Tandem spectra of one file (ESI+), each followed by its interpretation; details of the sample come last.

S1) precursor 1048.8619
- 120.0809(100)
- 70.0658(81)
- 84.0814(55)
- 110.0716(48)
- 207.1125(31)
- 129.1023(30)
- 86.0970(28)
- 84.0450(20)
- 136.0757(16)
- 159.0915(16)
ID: Fragments with one fitting formula: 136.0757 C8H10NO+, 129.1023 C6H13N2O+, 120.0809 C8H10N+, 110.0716 C5H8N3+, 86.0970 C5H12N+, 84.0814 C5H10N+, 84.0450 C4H6NO+, 70.0658 C4H8N+. Formula: undetermined. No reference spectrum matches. tR 5.7 min.

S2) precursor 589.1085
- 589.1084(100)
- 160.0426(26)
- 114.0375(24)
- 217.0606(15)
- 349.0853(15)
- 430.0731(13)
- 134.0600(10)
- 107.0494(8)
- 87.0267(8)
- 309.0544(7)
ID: Fragments with one fitting formula: 134.0600 C8H8NO+, 107.0494 C7H7O+. Formula: undetermined. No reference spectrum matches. tR 4.7 min.

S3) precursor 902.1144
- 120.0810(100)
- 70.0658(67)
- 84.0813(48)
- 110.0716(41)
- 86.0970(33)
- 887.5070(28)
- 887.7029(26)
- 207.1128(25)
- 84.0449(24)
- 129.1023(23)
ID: Fragments with one fitting formula: 129.1023 C6H13N2O+, 120.0810 C8H10N+, 110.0716 C5H8N3+, 86.0970 C5H12N+, 84.0813 C5H10N+, 84.0449 C4H6NO+, 70.0658 C4H8N+. Formula: undetermined. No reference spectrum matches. tR 5.6 min.

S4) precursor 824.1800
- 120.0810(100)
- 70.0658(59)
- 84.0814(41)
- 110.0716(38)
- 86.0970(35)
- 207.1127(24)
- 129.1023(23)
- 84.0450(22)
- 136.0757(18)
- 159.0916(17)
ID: Fragments with one fitting formula: 136.0757 C8H10NO+, 129.1023 C6H13N2O+, 120.0810 C8H10N+, 110.0716 C5H8N3+, 86.0970 C5H12N+, 84.0814 C5H10N+, 84.0450 C4H6NO+, 70.0658 C4H8N+. Formula: undetermined. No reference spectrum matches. tR 6.0 min.

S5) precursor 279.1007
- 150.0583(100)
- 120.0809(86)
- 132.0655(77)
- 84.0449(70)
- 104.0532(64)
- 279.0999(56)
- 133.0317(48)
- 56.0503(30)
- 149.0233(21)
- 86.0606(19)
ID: Mass differences fit C5H7NO3 to 150.0583. Fragments with one fitting formula: 149.0233 C8H5O3+, 132.0655 C5H10NO3+, 120.0809 C8H10N+, 86.0606 C4H8NO+, 84.0449 C4H6NO+. Formula: undetermined. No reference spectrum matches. tR 4.7 min.

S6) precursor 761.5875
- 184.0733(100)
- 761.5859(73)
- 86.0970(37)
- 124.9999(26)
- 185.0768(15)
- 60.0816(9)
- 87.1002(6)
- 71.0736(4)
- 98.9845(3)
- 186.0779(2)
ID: Composition C42H83NO8P+; not identified further. Class: Glycerophospholipids. The selected precursor is its M+1 isotope peak. tR 7.5 min.

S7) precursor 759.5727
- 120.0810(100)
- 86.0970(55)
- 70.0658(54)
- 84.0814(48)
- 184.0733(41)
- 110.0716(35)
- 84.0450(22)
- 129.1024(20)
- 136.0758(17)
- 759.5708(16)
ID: Best ion formula, uncertain: C42H81NO8P+. The selected precursor is its M+1 isotope peak. tR 5.4 min.

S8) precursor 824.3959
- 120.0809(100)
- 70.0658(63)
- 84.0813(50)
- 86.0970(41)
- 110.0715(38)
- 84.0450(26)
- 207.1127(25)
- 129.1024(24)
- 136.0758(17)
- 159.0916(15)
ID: Fragments with one fitting formula: 136.0758 C8H10NO+, 129.1024 C6H13N2O+, 120.0809 C8H10N+, 110.0715 C5H8N3+, 86.0970 C5H12N+, 84.0813 C5H10N+, 84.0450 C4H6NO+, 70.0658 C4H8N+. Formula: undetermined. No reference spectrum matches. tR 6.2 min.

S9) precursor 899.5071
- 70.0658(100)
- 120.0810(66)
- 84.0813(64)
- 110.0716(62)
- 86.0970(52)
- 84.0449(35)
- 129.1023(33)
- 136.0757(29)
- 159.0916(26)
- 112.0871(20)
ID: Fragments with one fitting formula: 136.0757 C8H10NO+, 129.1023 C6H13N2O+, 120.0810 C8H10N+, 112.0871 C5H10N3+, 110.0716 C5H8N3+, 86.0970 C5H12N+, 84.0813 C5H10N+, 84.0449 C4H6NO+, 70.0658 C4H8N+. Formula: undetermined. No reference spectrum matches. tR 5.7 min.

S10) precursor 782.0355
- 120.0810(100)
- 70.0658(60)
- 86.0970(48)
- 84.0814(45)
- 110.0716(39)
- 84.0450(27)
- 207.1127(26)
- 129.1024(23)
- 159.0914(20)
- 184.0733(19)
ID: Fragments with one fitting formula: 129.1024 C6H13N2O+, 120.0810 C8H10N+, 110.0716 C5H8N3+, 86.0970 C5H12N+, 84.0814 C5H10N+, 84.0450 C4H6NO+, 70.0658 C4H8N+. Formula: undetermined. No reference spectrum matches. tR 5.6 min.

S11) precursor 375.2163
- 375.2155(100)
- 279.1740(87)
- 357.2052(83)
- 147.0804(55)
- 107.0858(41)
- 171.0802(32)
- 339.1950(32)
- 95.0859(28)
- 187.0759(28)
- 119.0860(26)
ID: Fragments with one fitting formula: 119.0860 C9H11+, 107.0858 C8H11+, 95.0859 C7H11+. Formula: undetermined. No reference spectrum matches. tR 6.0 min.

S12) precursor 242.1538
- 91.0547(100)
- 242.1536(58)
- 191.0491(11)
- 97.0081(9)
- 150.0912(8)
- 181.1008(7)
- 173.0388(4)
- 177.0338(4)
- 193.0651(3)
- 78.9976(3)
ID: Tentative formulas, best first: C16H20NO+ (29% of fragment height). The first would be C16H19NO as [M+H]+. If C16H20NO+: assigned ions: 181.1008 C14H13+, 150.0912 C9H12NO+, 91.0547 C7H7+. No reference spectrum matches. tR 5.2 min.

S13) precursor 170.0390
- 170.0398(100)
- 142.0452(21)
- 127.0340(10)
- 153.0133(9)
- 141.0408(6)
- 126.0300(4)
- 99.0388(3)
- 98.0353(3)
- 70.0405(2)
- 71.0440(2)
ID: Composition C5H5N4O3+; not identified further. The selected precursor is its M+1 isotope peak. tR 1.3 min.

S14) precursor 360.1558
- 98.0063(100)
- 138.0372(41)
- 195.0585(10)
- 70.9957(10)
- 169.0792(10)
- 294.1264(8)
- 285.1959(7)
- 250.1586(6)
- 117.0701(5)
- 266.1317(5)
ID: Tentative formulas, best first: C19H26N3S2+ (55% of fragment height). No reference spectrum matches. tR 9.4 min.

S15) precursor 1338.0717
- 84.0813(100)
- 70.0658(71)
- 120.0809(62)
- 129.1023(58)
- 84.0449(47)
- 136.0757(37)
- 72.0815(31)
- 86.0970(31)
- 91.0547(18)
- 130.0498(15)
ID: Fragments with one fitting formula: 136.0757 C8H10NO+, 129.1023 C6H13N2O+, 120.0809 C8H10N+, 91.0547 C7H7+, 86.0970 C5H12N+, 84.0813 C5H10N+, 84.0449 C4H6NO+, 72.0815 C4H10N+, 70.0658 C4H8N+. Formula: undetermined. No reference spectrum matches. tR 8.6 min.

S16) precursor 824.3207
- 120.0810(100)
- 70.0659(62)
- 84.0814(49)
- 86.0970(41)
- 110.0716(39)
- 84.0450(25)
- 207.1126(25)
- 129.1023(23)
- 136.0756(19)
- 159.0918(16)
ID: Fragments with one fitting formula: 159.0918 C10H11N2+, 129.1023 C6H13N2O+, 120.0810 C8H10N+, 110.0716 C5H8N3+, 86.0970 C5H12N+, 84.0814 C5H10N+, 84.0450 C4H6NO+, 70.0659 C4H8N+. Formula: undetermined. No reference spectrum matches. tR 6.3 min.

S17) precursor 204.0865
- 60.0452(100) C2H6NO+
- 85.0290(57) C4H5O2+
- 204.0864(15) C8H14NO5+ (precursor)
- 145.0495(12) C6H9O4+ (C2H5NO lost)
- 90.9482(12)
- 136.9529(11)
- 55.9352(9)
- 60.0815(9) C3H10N+
- 135.9451(7)
- 153.9560(7)
ID: Composition C8H14NO5+; not identified further. A better scan would help confirm this. tR 2.0 min.

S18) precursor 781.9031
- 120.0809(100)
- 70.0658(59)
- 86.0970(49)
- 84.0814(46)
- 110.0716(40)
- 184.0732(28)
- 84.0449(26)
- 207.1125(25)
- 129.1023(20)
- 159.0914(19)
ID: Fragments with one fitting formula: 129.1023 C6H13N2O+, 120.0809 C8H10N+, 110.0716 C5H8N3+, 86.0970 C5H12N+, 84.0814 C5H10N+, 84.0449 C4H6NO+, 70.0658 C4H8N+. Formula: undetermined. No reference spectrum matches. tR 5.6 min.

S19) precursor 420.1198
- 420.1194(100) C17H23N3NaO6S+ (precursor)
- 342.1413(11)
- 271.0692(10) C12H12N2NaO4+
- 71.0861(9) C5H11+
- 149.0233(8) C8H5O3+
- 85.1016(6) C6H13+
- 57.0707(5) C4H9+
- 191.0791(5) C8H12N2NaO2+
- 70.0658(3) C4H8N+
- 127.1474(3)
ID: Composition C17H23N3NaO6S+; not identified further. Another ion of the same compound would help confirm this. tR 4.9 min.

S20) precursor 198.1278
- 91.0547(100) C7H7+
- 125.0026(14)
- 198.1279(14) C14H16N+ (precursor)
- 174.9860(6)
- 106.9922(5)
- 158.0027(5)
- 176.0133(5)
- 181.1009(5) C14H13+ (NH3 lost)
- 144.9662(4)
- 97.0081(3)
ID: Best ion formula, uncertain: C14H16N+. Another ion of the same compound would help confirm this. tR 5.2 min.

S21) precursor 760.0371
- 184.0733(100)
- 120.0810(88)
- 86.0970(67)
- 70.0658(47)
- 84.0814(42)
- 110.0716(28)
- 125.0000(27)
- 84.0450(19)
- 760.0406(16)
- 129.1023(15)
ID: Fragments with one fitting formula: 129.1023 C6H13N2O+, 120.0810 C8H10N+, 110.0716 C5H8N3+, 86.0970 C5H12N+, 84.0814 C5H10N+, 84.0450 C4H6NO+, 70.0658 C4H8N+. Formula: undetermined. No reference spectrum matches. tR 5.4 min.

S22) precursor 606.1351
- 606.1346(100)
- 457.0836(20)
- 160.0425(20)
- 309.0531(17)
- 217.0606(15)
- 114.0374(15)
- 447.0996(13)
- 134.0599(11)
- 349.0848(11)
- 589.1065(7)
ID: Formula: undetermined. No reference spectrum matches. tR 4.7 min.

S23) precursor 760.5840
- 120.0810(100) C8H10N+
- 70.0659(58) C4H8N+
- 86.0970(55) C5H12N+
- 184.0733(50) C5H15NO4P+
- 84.0814(50) C5H10N+
- 110.0716(34)
- 760.5806(28) C42H83NO8P+ (precursor)
- 129.1024(21)
- 84.0450(21) C4H6NO+
- 136.0758(16) C8H10NO+
ID: C42H83NO8P+; most likely C42H82NO8P as [M+H]+. No structure assigned. Class: Glycerophospholipids. A better scan would help confirm this. tR 5.4 min.

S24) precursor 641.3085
- 120.0809(100) C8H10N+
- 70.0658(76) C4H8N+
- 86.0970(71) C5H12N+
- 84.0813(60) C5H10N+
- 110.0716(45) C5H8N3+
- 84.0449(37) C4H6NO+
- 207.1127(30) C11H15N2O2+
- 159.0915(28) C10H11N2+
- 129.1022(25) C6H13N2O+
- 130.0653(23) C9H8N+
ID: Best ion formula, uncertain: C35H41N6O6+. tR 5.6 min.

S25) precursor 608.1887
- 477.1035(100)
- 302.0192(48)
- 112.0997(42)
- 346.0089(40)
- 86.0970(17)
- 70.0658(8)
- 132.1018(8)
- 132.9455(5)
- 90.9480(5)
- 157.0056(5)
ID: Fragments with one fitting formula: 86.0970 C5H12N+, 70.0658 C4H8N+. Formula: undetermined. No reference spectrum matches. tR 1.8 min.

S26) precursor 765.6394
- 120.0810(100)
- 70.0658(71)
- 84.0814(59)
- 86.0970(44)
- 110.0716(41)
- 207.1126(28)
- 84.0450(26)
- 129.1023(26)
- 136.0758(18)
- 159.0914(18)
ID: Fragments with one fitting formula: 136.0758 C8H10NO+, 129.1023 C6H13N2O+, 120.0810 C8H10N+, 110.0716 C5H8N3+, 86.0970 C5H12N+, 84.0814 C5H10N+, 84.0450 C4H6NO+, 70.0658 C4H8N+. Formula: undetermined. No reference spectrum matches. tR 5.5 min.

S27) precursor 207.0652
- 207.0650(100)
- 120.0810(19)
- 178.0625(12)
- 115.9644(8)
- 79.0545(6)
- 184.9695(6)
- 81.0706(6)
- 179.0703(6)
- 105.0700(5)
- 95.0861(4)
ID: Mass differences fit CO to 179.0703. Fragments with one fitting formula: 105.0700 C8H9+, 95.0861 C7H11+, 81.0706 C6H9+, 79.0545 C6H7+. Formula: undetermined. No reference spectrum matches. tR 6.1 min.

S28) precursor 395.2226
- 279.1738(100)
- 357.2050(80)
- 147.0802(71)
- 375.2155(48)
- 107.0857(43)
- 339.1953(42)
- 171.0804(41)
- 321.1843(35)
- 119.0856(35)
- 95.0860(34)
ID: Fragments with one fitting formula: 119.0856 C9H11+, 107.0857 C8H11+, 95.0860 C7H11+. Formula: undetermined. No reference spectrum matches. tR 6.0 min.

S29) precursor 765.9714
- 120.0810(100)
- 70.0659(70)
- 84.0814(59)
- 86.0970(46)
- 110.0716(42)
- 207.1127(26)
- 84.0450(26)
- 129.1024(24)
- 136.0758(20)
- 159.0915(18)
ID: Fragments with one fitting formula: 136.0758 C8H10NO+, 129.1024 C6H13N2O+, 120.0810 C8H10N+, 110.0716 C5H8N3+, 86.0970 C5H12N+, 84.0814 C5H10N+, 84.0450 C4H6NO+, 70.0659 C4H8N+. Formula: undetermined. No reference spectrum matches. tR 5.5 min.

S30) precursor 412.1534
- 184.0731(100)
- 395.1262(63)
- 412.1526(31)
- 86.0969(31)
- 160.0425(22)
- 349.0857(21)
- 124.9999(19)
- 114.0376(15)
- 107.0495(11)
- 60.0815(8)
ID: Fragments with one fitting formula: 107.0495 C7H7O+, 86.0969 C5H12N+, 60.0815 C3H10N+. Formula: undetermined. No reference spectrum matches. tR 5.1 min.

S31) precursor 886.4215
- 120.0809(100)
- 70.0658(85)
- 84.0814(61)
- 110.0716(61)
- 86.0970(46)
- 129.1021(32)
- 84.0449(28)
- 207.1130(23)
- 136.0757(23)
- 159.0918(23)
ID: Fragments with one fitting formula: 159.0918 C10H11N2+, 136.0757 C8H10NO+, 120.0809 C8H10N+, 110.0716 C5H8N3+, 86.0970 C5H12N+, 84.0814 C5H10N+, 84.0449 C4H6NO+, 70.0658 C4H8N+. Formula: undetermined. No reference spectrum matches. tR 5.6 min.

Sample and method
Species: Homo sapiens
Study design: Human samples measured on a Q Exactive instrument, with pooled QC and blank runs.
Method: Q Exactive
Study: data grenoble-08-06-2020-blabla
